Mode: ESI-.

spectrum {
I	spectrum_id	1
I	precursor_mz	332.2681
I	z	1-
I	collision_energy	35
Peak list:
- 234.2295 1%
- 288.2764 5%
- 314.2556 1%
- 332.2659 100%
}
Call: Ion formula C22H35O2-; adduct and structure open. The selected precursor is its M+1 isotope peak. tR 11.3 min.

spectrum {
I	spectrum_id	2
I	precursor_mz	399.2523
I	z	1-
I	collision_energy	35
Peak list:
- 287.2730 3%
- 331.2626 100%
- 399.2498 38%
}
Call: A weak lead: FA 22:4, C22H36O2, [M-H+HCOONa]-. This ion alone may not settle the call. tR 11.3 min.
Peaks: m/z 331.2626 C22H35O2-; m/z 399.2498 C23H36NaO4- (precursor)

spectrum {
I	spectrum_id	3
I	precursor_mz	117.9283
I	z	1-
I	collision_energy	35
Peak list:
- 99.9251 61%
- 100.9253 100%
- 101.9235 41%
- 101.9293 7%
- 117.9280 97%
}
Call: Likely inorganic or metal-containing ion. A better scan would help confirm this. tR 11.3 min.

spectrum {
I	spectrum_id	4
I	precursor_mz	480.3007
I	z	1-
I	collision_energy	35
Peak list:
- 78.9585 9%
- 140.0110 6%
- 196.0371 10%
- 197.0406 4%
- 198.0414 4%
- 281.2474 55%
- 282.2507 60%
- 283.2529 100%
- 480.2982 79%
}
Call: Ion formula C23H45NO7P-; adduct and structure open. The selected precursor is its M+2 isotope peak. tR 11.3 min.

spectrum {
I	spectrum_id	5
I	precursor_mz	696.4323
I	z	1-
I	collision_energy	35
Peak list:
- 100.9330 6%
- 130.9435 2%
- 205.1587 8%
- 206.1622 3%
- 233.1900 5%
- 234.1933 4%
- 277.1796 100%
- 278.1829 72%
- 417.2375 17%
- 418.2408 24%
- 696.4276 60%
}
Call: Likely Antioxidant 697, CC(C)(C)c1cc(CCC(=O)OCCNC(=O)C(=O)NCCOC(=O)CCc2cc(C(C)(C)C)c(O)c(C(C)(C)C)c2)cc(C(C)(C)C)c1O (C40H60N2O8, [M-H]-). Class: Carboxylic acids and derivatives. The selected precursor is its M+1 isotope peak. tR 11.3 min.

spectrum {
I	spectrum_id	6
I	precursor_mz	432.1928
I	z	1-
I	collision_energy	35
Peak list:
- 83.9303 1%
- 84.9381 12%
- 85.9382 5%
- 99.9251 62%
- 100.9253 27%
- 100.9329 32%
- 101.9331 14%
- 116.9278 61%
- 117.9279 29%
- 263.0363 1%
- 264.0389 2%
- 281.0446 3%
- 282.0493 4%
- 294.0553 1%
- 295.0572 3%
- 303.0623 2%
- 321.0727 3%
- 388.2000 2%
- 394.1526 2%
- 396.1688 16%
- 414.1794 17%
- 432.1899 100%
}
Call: Neutral losses: H2O to 414.1794, 2 H2O to 396.1688. tR 11.3 min.

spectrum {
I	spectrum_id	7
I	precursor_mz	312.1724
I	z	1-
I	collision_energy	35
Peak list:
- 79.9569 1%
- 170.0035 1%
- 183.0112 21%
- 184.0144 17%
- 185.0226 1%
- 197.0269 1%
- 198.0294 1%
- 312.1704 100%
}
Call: Likely formula C17H28O3S ([M-H]-, ion C17H27O3S-). Class: Benzene and substituted derivatives. The selected precursor is its M+1 isotope peak. tR 11.3 min.

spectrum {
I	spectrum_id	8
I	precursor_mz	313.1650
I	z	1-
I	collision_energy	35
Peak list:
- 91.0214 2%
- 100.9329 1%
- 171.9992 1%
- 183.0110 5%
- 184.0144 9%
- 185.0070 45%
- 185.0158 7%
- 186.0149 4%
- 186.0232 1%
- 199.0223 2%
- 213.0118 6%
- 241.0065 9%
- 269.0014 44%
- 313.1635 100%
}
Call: Ion formula probably C17H27O3S-. The selected precursor is its M+2 isotope peak. tR 11.4 min.

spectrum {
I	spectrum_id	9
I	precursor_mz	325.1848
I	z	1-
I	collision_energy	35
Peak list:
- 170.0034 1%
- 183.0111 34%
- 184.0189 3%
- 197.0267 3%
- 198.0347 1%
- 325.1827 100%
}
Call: Tentatively 4-dodecan-6-ylbenzenesulfonic acid, CCCCCCC(CCCCC)c1ccc(S(=O)(=O)O)cc1 or a related isomer (C18H30O3S, [M-H]-). Class: Benzene and substituted derivatives. tR 11.4 min.
Ranked candidates for C18H30O3S [M-H]-: 4-dodecan-3-ylbenzenesulfonic acid, CCCCCCCCCC(CC)c1ccc(S(=O)(=O)O)cc1 (0.30); 4-dodecan-2-ylbenzenesulfonic acid, CCCCCCCCCCC(C)c1ccc(S(=O)(=O)O)cc1 (0.09); 4-dodecan-6-ylbenzenesulfonic acid, CCCCCCC(CCCCC)c1ccc(S(=O)(=O)O)cc1 (0.03); 4-(4,6,8-trimethylnonan-3-yl)benzenesulfonic acid, CCC(c1ccc(S(=O)(=O)O)cc1)C(C)CC(C)CC(C)C (0.03); something else (0.55)
Peaks: m/z 183.0111 C8H7O3S-; m/z 184.0189 C8H8O3S-•; m/z 197.0267 C9H9O3S-; m/z 325.1827 C18H29O3S- (precursor)

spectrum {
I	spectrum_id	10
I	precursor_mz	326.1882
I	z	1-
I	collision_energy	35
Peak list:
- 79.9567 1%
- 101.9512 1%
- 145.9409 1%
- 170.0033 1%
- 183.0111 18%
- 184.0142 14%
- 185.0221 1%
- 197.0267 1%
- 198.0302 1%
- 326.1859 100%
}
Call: Tentatively 4-dodecan-6-ylbenzenesulfonic acid, CCCCCCC(CCCCC)c1ccc(S(=O)(=O)O)cc1 or a related isomer (C18H30O3S, [M-H]-). Class: Benzene and substituted derivatives. The selected precursor is its M+1 isotope peak. tR 11.4 min.

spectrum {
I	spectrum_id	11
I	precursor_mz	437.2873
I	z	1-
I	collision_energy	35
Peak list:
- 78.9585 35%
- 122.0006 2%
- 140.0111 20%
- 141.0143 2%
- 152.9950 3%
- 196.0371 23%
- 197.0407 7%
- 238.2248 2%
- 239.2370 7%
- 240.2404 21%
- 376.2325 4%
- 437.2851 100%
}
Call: Ion formula C21H43NO6P-; adduct and structure open. Class: Glycerophospholipids. The selected precursor is its M+1 isotope peak. tR 11.4 min.

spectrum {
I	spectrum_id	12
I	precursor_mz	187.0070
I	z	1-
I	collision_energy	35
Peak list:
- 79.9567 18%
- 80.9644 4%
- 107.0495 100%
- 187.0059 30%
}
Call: Likely p-Cresol sulfate, Cc1ccc(OS(=O)(=O)O)cc1 (C7H8O4S, [M-H]-). Class: Organic sulfuric acids and derivatives. tR 11.4 min.
Ranked candidates for C7H8O4S [M-H]-: p-Cresol sulfate, Cc1ccc(OS(=O)(=O)O)cc1 (0.74); o-cresol sulfate, Cc1ccccc1OS(=O)(=O)O (0.05); something else (0.21)
Peaks: m/z 107.0495 C7H7O- (piece *Oc1ccc(C)cc1); m/z 187.0059 C7H7O4S- (precursor)

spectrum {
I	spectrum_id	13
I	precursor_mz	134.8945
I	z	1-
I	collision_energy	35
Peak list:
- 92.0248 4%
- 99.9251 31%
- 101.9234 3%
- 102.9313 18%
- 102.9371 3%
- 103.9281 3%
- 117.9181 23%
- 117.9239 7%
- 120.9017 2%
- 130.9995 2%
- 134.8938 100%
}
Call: Likely inorganic or metal-containing ion. tR 11.4 min.

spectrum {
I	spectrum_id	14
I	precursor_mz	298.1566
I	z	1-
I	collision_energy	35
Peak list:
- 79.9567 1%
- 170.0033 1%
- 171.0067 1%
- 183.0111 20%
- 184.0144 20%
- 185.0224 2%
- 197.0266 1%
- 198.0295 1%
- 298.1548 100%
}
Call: Ion formula C16H25O3S-; adduct and structure open. The selected precursor is its M+1 isotope peak. tR 11.4 min.

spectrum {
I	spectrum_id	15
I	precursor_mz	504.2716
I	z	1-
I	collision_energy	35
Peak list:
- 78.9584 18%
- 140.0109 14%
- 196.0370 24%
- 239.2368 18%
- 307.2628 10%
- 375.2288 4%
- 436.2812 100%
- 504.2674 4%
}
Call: Probably LPE O-16:1, C21H44NO6P, as [M-H+HCOONa]-. This ion alone may not settle the call. tR 11.4 min.
Peaks: m/z 78.9584 O3P-; m/z 239.2368 C16H31O-; m/z 307.2628 C20H35O2-; m/z 436.2812 C21H43NO6P-; m/z 504.2674 C22H44NNaO8P- (precursor)

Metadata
Species: Homo sapiens
Mass spectrometer: Thermo Fusion Tribrid Orbitrap
Treatment: before FMT-AID
Material: colon biopsy
Clinical group: ulcerative colitis
Sample: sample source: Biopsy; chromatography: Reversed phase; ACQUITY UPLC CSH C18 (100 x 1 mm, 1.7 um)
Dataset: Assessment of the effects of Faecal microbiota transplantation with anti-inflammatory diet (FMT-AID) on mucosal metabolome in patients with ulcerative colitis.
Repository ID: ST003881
